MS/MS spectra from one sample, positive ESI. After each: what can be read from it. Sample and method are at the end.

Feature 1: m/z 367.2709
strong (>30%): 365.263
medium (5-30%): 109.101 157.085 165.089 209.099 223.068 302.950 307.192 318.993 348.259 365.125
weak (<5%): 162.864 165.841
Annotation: Tentative formulas, best first: C24H35N2O+, score 0.30. tR 6.5 min.

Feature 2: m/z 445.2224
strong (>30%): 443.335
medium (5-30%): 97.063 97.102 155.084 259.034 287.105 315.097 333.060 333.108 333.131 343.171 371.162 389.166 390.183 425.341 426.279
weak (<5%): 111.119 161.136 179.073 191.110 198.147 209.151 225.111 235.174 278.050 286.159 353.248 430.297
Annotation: Neutral losses: C4H8 to 389.166. By mass alone: 97.102 C7H13+. tR 6.7 min.

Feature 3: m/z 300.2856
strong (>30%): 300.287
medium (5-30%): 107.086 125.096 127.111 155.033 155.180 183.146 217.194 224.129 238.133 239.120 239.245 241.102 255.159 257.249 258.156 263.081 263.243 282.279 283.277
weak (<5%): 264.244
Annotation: Neutral losses: H2O to 282.279. tR 6.8 min.

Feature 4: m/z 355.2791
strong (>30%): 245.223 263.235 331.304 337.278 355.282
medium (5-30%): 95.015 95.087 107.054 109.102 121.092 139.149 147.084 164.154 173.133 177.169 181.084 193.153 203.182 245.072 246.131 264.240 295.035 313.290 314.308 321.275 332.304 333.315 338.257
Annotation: Best ion formula, uncertain: C21H39O4+. A better scan would help confirm this. Some main peaks are unassigned, so the spectrum may be mixed. tR 6.8 min.

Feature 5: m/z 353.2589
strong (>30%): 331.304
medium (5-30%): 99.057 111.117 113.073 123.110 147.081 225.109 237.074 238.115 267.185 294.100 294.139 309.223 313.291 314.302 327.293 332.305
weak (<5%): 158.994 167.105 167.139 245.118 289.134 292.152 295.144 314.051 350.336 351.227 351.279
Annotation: By mass alone: 111.117 C8H15+, 99.057 C4H7N2O+. tR 7.1 min.

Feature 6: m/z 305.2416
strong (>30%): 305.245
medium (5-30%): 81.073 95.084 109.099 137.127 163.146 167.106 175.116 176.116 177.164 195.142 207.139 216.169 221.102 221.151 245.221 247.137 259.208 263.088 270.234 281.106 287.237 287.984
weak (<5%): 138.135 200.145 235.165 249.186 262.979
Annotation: Best ion formula, uncertain: C18H34NaO2+. Another ion of the same compound would help confirm this. tR 7.2 min.

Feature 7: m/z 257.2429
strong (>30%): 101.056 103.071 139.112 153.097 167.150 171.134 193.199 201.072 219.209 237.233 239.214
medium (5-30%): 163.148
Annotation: Best ion formula, uncertain: C16H33O2+. A better scan would help confirm this. tR 7.5 min.

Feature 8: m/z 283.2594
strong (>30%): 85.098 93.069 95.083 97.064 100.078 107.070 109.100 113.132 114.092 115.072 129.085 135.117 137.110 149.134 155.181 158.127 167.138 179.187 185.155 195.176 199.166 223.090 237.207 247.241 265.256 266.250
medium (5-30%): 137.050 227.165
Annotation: Best ion formula, uncertain: C18H35O2+. A better scan would help confirm this. tR 7.6 min.

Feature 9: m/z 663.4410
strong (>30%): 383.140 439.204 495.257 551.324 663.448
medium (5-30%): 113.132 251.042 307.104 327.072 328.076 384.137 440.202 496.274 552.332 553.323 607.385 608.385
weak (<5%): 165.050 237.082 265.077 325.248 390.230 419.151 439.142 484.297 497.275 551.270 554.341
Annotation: Neutral losses: C4H8 to 607.385. By mass alone: 113.132 C8H17+. tR 9.8 min.

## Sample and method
Sample origin: Mus musculus
Instrument: maXis
Preparation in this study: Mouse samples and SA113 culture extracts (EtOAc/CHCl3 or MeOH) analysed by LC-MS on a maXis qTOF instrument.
Group: G2
Data set: Staphylococcus aureus SA113 - Mice atopic dermatitis experiments
